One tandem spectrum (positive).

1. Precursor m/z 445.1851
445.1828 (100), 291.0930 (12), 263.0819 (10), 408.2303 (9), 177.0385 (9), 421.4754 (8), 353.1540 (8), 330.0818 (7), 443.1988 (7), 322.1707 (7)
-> Composition C22H30NaO8+; not identified further. This ion alone may not settle the call. Eluted at 2.8 min.

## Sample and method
Organism: Homo sapiens
MS platform: maXis
Material: feces
Clinical group: healthy
Data set: DrugMetabolism
